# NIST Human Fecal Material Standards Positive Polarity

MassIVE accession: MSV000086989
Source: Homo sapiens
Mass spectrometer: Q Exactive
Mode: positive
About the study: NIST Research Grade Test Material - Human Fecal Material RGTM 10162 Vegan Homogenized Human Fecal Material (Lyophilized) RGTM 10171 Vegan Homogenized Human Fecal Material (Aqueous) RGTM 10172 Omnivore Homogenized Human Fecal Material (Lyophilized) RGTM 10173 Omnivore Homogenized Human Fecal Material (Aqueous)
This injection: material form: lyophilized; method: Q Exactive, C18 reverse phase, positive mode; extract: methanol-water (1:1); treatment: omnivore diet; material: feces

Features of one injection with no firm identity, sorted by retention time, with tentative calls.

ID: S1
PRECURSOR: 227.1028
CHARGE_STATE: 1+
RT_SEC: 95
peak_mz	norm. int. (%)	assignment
55.0548	11	C4H7+
70.0655	10	C4H8N+
72.0812	8	C4H10N+
85.0651	10	C5H9O+
86.0967	22	C5H12N+
100.0757	9	C5H10NO+
101.0600	14	C5H9O2+
105.0702	15	C8H9+
110.0603	13	C6H8NO+
113.9641	7
116.0709	18	C5H10NO2+
124.0762	11	C7H10NO+
125.0828	5
126.0554	23	C6H8NO2+
140.0713	7	C7H10NO2+
145.1018	7
149.0602	6	C9H9O2+
149.0965	9
154.0866	6	C8H12NO2+
164.0708	6	C9H10NO2+
165.0550	8	C9H9O3+
166.0867	13	C9H12NO2+
167.1071	11
181.1455	19
182.0817	10	C9H12NO3+
183.0659	14	C9H11O4+
183.1135	25	C9H15N2O2+
184.0976	6	C9H14NO3+
208.0977	6
209.1180	10
210.0224	6
210.0766	100	C10H12NO4+
210.1131	86
210.1494	12
211.0800	6
227.1026	63	precursor
Assignment: Best ion formula, uncertain: C10H15N2O4+. May be an in-source fragment. (p = 0.88)

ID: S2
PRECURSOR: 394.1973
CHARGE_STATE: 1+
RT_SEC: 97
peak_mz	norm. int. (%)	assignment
55.0548	5	C4H7+
70.0656	19	C4H8N+
72.0812	47	C4H10N+
74.0605	13	C3H8NO+
84.0810	14	C5H10N+
85.0400	5	C3H5N2O+
86.0603	5	C4H8NO+
86.0967	24	C5H12N+
110.0717	5	C5H8N3+
116.0710	6	C5H10NO2+
118.0866	4	C5H12NO2+
120.0812	100	C8H10N+
121.0845	6
129.1027	11	C6H13N2O+
136.0762	36	C8H10NO+
140.0716	5	C7H10NO2+
146.0609	8	C9H8NO+
148.0612	10	C5H10NO4+
149.0236	4	C8H5O3+
165.0548	4	C9H9O3+
166.0867	12	C9H12NO2+
195.0772	6	C9H11N2O3+
205.0990	4
205.1651	4
219.1496	27	C13H19N2O+
220.1528	4
230.1144	6	C9H16N3O4+
231.0608	5
233.0917	5
233.1650	6	C14H21N2O+
247.1446	10	C14H19N2O2+
250.1190	30	C12H16N3O3+
257.1505	5	C12H21N2O4+
295.1292	7	C14H19N2O5+
342.3679	5
364.1211	4
Assignment: [M+H]+ of C19H27N3O6; a weak lead is Val-Phe-Glu, CC(C)C(N)C(=O)NC(Cc1ccccc1)C(=O)NC(CCC(=O)O)C(=O)O or something close to it. (p = 0.52).
Candidates for C19H27N3O6 [M+H]+, with the chance of each: Val-Phe-Glu, CC(C)C(N)C(=O)NC(Cc1ccccc1)C(=O)NC(CCC(=O)O)C(=O)O (0.52) | none of these (0.48)

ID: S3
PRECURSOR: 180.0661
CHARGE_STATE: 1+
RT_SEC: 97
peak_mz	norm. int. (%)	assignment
55.0185	4	C3H3O+
70.9422	7
80.0498	7	C5H6N+
95.9737	3
106.0654	3
107.0494	4	C7H7O+
108.0447	22	C6H6NO+
110.0604	5	C6H8NO+
111.0445	5	C6H7O2+
111.9687	46
112.9670	3
120.0812	100
121.0652	6	C8H9O+
121.0845	8
122.0604	23	C7H8NO+
129.9792	7
134.0605	13	C8H8NO+
135.0809	2
136.0762	3
138.0555	4
139.0395	14	C7H7O3+
139.9638	11
150.0554	8	C8H8NO2+
152.0710	51	C8H10NO2+
153.0744	4
157.9743	6
163.0757	2
174.9854	2
180.0663	6	precursor
Assignment: Best ion formula, uncertain: C9H10NO3+. (p = 0.77).
Candidates for C9H9NO3 [M+H]+, with the chance of each: CC1C(=O)OCc2ccc(C=O)n21 (0.22) | none of these (0.78)

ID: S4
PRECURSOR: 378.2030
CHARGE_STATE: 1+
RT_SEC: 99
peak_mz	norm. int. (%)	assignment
66.0595	3
70.0655	21	C4H8N+
72.0811	48	C4H10N+
81.0338	5	C5H5O+
84.0810	15	C5H10N+
86.0966	9	C5H12N+
98.0602	5	C5H8NO+
116.0709	92	C5H10NO2+
117.0744	5
120.0812	7	C8H10N+
120.0987	3
129.1026	6	C6H13N2O+
130.0869	5	C6H12NO2+
136.0762	100	C8H10NO+
137.0798	6
147.1134	3
181.0614	4
181.8460	3
199.0719	11	C8H11N2O4+
235.1444	59	C13H19N2O2+
236.1477	6
263.1397	12	C14H19N2O3+
274.3435	3
279.1345	4
Assignment: [M+H]+ of C19H27N3O5; a weak lead is Tyr-Val-Pro, CC(C)C(NC(=O)C(N)Cc1ccc(O)cc1)C(=O)N1CCCC1C(=O)O or something close to it. Likely class: Carboxylic acids and derivatives. (p = 0.52).
Candidates for C19H27N3O5 [M+H]+, with the chance of each: Val-Tyr-Pro, CC(C)C(N)C(=O)NC(Cc1ccc(O)cc1)C(=O)N1CCCC1C(=O)O (0.27) | Tyr-Val-Pro, CC(C)C(NC(=O)C(N)Cc1ccc(O)cc1)C(=O)N1CCCC1C(=O)O (0.20) | none of these (0.53)

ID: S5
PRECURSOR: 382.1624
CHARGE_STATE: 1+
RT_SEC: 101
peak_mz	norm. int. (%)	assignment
56.0501	8	C3H6N+
60.0450	22	C2H6NO+
70.0656	15	C4H8N+
72.0812	5	C4H10N+
74.0604	28	C3H8NO+
81.0339	6	C5H5O+
84.0446	14	C4H6NO+
84.0810	20	C5H10N+
86.0968	10	C5H12N+
87.0557	6	C3H7N2O+
98.0601	7	C5H8NO+
101.0713	5	C4H9N2O+
102.0553	10	C4H8NO2+
110.0716	11	C5H8N3+
116.0709	5	C5H10NO2+
120.0812	69	C8H10N+
126.0555	38	C6H8NO2+
129.0663	21	C5H9N2O2+
136.0763	18	C8H10NO+
144.0661	13	C6H10NO3+
145.0976	10	C6H13N2O2+
154.0502	33	C7H8NO3+
166.0866	59	C9H12NO2+
171.0769	50	C7H11N2O3+
172.0800	7
186.0915	5	C12H12NO+
189.0876	100	C7H13N2O4+
217.0823	75	C8H13N2O5+
218.0858	7
237.1236	29	C12H17N2O3+
240.8055	5
261.9956	5
281.1147	10	C13H17N2O5+
299.3182	5
314.1459	5
361.0179	4
Assignment: [M+H]+ of C17H23N3O7; a weak lead is Asp-Thr-Phe, CC(O)C(NC(=O)C(N)CC(=O)O)C(=O)NC(Cc1ccccc1)C(=O)O or something close to it. (p = 0.52).
Candidates for C17H23N3O7 [M+H]+, with the chance of each: Thr-Asp-Phe, CC(O)C(N)C(=O)NC(CC(=O)O)C(=O)NC(Cc1ccccc1)C(=O)O (0.11) | Asp-Thr-Phe, CC(O)C(NC(=O)C(N)CC(=O)O)C(=O)NC(Cc1ccccc1)C(=O)O (0.07) | Glu-Ser-Phe, NC(CCC(=O)O)C(=O)NC(CO)C(=O)NC(Cc1ccccc1)C(=O)O (0.03) | none of these (0.79)

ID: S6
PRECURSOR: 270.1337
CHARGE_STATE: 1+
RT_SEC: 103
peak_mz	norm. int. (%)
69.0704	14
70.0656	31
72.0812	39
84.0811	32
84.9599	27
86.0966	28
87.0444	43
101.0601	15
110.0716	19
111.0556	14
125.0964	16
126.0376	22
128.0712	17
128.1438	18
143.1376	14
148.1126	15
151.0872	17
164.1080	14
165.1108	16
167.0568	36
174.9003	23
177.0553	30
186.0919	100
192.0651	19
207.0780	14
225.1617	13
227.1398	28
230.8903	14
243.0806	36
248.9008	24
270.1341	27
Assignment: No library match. Tentative formulas, best first: C13H20NO5+ (score 0.18, explains 53%). Low-mass fragments fit 164.1080 C10H14NO+, 151.0872 C8H11N2O+, 148.1126 C10H14N+, 128.1438 C8H18N+, 128.0712 C6H10NO2+, 125.0964 C8H13O+, 111.0556 C5H7N2O+, 110.0716 C5H8N3+, 101.0601 C5H9O2+, 87.0444 C4H7O2+, 86.0966 C5H12N+, 84.0811 C5H10N+, 72.0812 C4H10N+, 70.0656 C4H8N+, 69.0704 C5H9+. Commonly read as 110.0716 (histidine immonium), 86.0966 (leucine or isoleucine immonium), 84.0811 (lysine or pipecolate immonium), though other structures fit.

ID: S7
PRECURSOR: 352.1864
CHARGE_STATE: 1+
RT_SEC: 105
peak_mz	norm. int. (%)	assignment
70.0655	10	C4H8N+
72.0811	17	C4H10N+
84.0446	10	C4H6NO+
84.0810	20	C5H10N+
86.0966	12	C5H12N+
102.0553	6	C4H8NO2+
110.0716	7	C5H8N3+
118.0868	7	C5H12NO2+
120.0812	57	C8H10N+
121.0847	5
125.0712	5	C6H9N2O+
129.1028	8	C6H13N2O+
130.0869	5	C6H12NO2+
136.0762	100	C8H10NO+
137.0796	9
141.0667	18	C6H9N2O2+
142.0506	6	C6H8NO3+
159.0768	17	C6H11N2O3+
160.0798	4
166.0867	49	C9H12NO2+
167.0901	10
169.0612	4
178.0723	5	C6H12NO5+
187.0721	8	C7H11N2O4+
194.9306	4
207.1134	63	C11H15N2O2+
208.1172	8
211.1059	7
223.1083	7	C11H15N2O3+
235.1082	13	C12H15N2O3+
255.1326	8
308.1604	10	C15H22N3O4+
320.8778	4
329.7594	4
344.6874	4
352.1861	24	precursor
Assignment: [M+H]+ of C17H25N3O5; a weak lead is Ala-Tyr-Val, CC(N)C(=O)NC(Cc1ccc(O)cc1)C(=O)NC(C(=O)O)C(C)C or something close to it. (p = 0.50).
Candidates for C17H25N3O5 [M+H]+, with the chance of each: Ala-Tyr-Val, CC(N)C(=O)NC(Cc1ccc(O)cc1)C(=O)NC(C(=O)O)C(C)C (0.08) | Tyr-Ala-Val, CC(NC(=O)C(N)Cc1ccc(O)cc1)C(=O)NC(C(=O)O)C(C)C (0.04) | none of these (0.88)

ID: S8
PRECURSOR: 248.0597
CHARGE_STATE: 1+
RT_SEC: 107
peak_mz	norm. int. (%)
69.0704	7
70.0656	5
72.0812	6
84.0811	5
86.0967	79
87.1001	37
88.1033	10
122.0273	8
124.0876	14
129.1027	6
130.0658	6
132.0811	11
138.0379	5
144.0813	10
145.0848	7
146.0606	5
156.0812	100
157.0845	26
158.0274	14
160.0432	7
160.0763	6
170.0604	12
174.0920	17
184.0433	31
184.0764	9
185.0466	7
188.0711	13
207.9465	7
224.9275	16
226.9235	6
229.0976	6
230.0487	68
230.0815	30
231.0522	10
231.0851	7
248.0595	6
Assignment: Likely calcium adduct ion: CaC11H14NO3+. (p = 0.51)

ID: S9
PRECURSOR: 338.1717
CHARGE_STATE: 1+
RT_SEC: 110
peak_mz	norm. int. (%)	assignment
56.0501	7	C3H6N+
70.0656	17	C4H8N+
72.0812	26	C4H10N+
74.0604	30	C3H8NO+
83.0494	8	C5H7O+
84.0446	12	C4H6NO+
84.0811	36	C5H10N+
86.0966	30	C5H12N+
100.0759	22	C5H10NO+
101.0712	15	C4H9N2O+
110.0604	10	C6H8NO+
110.0715	7	C5H8N3+
111.0444	13	C6H7O2+
116.0710	12	C5H10NO2+
120.0812	44	C8H10N+
121.0845	12
122.0606	8	C7H8NO+
127.0871	7	C6H11N2O+
129.1026	12	C6H13N2O+
130.0867	12	C6H12NO2+
136.0762	10	C8H10NO+
145.0977	100	C6H13N2O2+
148.1125	10	C10H14N+
166.0866	35	C9H12NO2+
173.0925	46	C7H13N2O3+
173.1290	11	C8H17N2O2+
174.0964	7
176.0383	10
180.0774	16	C8H10N3O2+
201.1241	8	C9H17N2O3+
204.0663	10	C11H10NO3+
237.1240	8	C12H17N2O3+
239.1377	12
241.1164	7
321.1448	7	C16H21N2O5+
338.1714	37	precursor
Assignment: [M+H]+ of C16H23N3O5; a weak lead is Thr-Ala-Phe, CC(NC(=O)C(N)C(C)O)C(=O)NC(Cc1ccccc1)C(=O)O or something close to it. (p = 0.52).
Candidates for C16H23N3O5 [M+H]+, with the chance of each: Thr-Ala-Phe, CC(NC(=O)C(N)C(C)O)C(=O)NC(Cc1ccccc1)C(=O)O (0.27) | Ala-Thr-Phe, CC(N)C(=O)NC(C(=O)NC(Cc1ccccc1)C(=O)O)C(C)O (0.05) | none of these (0.68)

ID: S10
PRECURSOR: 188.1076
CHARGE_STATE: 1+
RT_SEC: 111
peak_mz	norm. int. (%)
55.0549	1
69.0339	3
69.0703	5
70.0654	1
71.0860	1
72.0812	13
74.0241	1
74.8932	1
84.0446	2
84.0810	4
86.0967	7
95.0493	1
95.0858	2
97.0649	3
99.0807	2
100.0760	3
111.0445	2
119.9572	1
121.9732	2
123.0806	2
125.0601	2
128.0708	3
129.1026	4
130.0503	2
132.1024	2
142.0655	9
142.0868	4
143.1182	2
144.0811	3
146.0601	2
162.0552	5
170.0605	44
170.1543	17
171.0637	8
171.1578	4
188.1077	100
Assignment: Best ion formula, uncertain: C12H14NO+. The call may need more than this one scan.

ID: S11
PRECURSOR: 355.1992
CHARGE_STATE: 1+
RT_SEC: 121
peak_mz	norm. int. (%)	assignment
70.0656	16	C4H8N+
72.0812	7	C4H10N+
74.0605	2	C3H8NO+
82.0655	2	C5H8N+
83.0606	2	C4H7N2+
84.0447	5	C4H6NO+
84.0810	16	C5H10N+
86.0967	19	C5H12N+
102.0553	3	C4H8NO2+
110.0715	5	C5H8N3+
111.0445	2	C6H7O2+
114.0554	4	C5H8NO2+
116.0710	13	C5H10NO2+
120.0814	4	C8H10N+
127.0396	2	C6H7O3+
128.0711	3	C6H10NO2+
129.1028	5	C6H13N2O+
130.0869	8	C6H12NO2+
136.0762	3	C8H10NO+
142.0865	2	C7H12NO2+
156.0771	3	C6H10N3O2+
196.0976	11	C10H14NO3+
196.1455	4	C10H18N3O+
197.0913	3
197.1295	5	C10H17N2O2+
210.1131	14	C11H16NO3+
214.1560	4	C10H20N3O2+
220.1199	7
224.1397	3	C11H18N3O2+
226.1191	2	C10H16N3O3+
228.1236	2	C11H18NO4+
229.1552	3	C11H21N2O3+
241.1168	4
242.1507	3	C11H20N3O3+
337.1870	4	C16H25N4O4+
355.1987	100	precursor
Assignment: Best ion formula, uncertain: C16H27N4O5+. (p = 0.64)

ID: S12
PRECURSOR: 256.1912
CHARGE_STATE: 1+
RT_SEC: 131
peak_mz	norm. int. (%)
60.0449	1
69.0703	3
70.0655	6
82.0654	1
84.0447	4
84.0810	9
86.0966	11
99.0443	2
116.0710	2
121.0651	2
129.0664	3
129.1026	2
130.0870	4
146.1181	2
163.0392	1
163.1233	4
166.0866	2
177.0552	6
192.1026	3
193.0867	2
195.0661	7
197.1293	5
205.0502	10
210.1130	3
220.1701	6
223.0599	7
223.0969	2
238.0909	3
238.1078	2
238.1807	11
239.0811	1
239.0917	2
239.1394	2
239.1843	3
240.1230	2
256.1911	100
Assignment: Best ion formula, uncertain: C14H26NO3+.

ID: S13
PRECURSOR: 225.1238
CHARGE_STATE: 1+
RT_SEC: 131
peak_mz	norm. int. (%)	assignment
84.0811	9	C5H10N+
105.0702	29	C8H9+
107.0494	53	C7H7O+
107.0857	10	C8H11+
112.0396	16	C5H6NO2+
119.0860	8	C9H11+
123.0808	10	C8H11O+
126.0553	16	C6H8NO2+
133.0650	8	C9H9O+
149.0601	47	C9H9O2+
149.0711	8	C8H9N2O+
149.0966	16	C10H13O+
150.0792	10
151.0758	26	C9H11O2+
151.0870	18	C8H11N2O+
161.0969	10
161.1075	32	C10H13N2+
163.0758	12	C10H11O2+
163.0867	14	C9H11N2O+
164.0709	10	C9H10NO2+
165.0914	10	C10H13O2+
167.1070	28	C10H15O2+
179.1184	74	C10H15N2O+
180.1023	11	C10H14NO2+
183.0770	40	C8H11N2O3+
189.1027	25	C11H13N2O+
191.0708	19
207.1022	15
207.1132	79	C11H15N2O2+
208.0972	8	C11H14NO3+
208.1171	10
209.0813	30
209.0925	46	C10H13N2O3+
211.0719	100
212.0753	11
225.1236	97	precursor
Assignment: Ion C11H17N2O3+, likely [M+H]+ of C11H16N2O3; structure open. (p = 0.76)

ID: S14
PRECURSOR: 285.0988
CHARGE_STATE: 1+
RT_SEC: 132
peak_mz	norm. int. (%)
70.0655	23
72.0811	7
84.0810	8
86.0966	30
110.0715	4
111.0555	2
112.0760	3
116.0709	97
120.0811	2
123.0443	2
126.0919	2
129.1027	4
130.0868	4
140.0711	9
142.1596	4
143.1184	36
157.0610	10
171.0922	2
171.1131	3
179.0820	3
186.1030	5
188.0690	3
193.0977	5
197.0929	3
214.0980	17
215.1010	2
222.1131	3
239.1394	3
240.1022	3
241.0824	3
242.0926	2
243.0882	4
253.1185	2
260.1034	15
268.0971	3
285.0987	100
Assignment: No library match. No formula scored well. Low-mass fragments fit 157.0610 C6H9N2O3+, 143.1184 C7H15N2O+, 140.0711 C7H10NO2+, 116.0709 C5H10NO2+, 86.0966 C5H12N+, 84.0810 C5H10N+, 72.0811 C4H10N+, 70.0655 C4H8N+. Commonly read as 86.0966 (leucine or isoleucine immonium), 70.0655 (proline immonium), though other structures fit.

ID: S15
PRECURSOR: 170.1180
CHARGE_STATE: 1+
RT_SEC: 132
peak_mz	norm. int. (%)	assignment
55.0548	11	C4H7+
67.0547	10	C5H7+
69.0703	16	C5H9+
72.0812	12	C4H10N+
81.0703	5	C6H9+
82.0654	9	C5H8N+
83.0858	11	C6H11+
85.0650	57	C5H9O+
86.0967	6	C5H12N+
89.0712	7
93.0701	11	C7H9+
95.0857	41	C7H11+
96.0446	13	C5H6NO+
96.0810	12	C6H10N+
96.0890	5
97.0650	16	C6H9O+
107.0859	5	C8H11+
110.0604	100	C6H8NO+
110.0968	59	C7H12N+
111.0638	8
113.0965	9	C7H13O+
123.0808	5	C8H11O+
124.0762	7	C7H10NO+
127.1122	11	C8H15O+
130.9668	6
138.0919	98	C8H12NO+
139.0951	10
140.1075	47	C8H14NO+
141.1108	6
142.1230	5	C8H16NO+
148.9774	5
151.0870	15
152.0902	6
154.0740	21
155.0773	8
170.1180	87	precursor
Assignment: Ion C9H16NO2+, likely [M+H]+ of C9H15NO2; structure open. (p = 0.82)
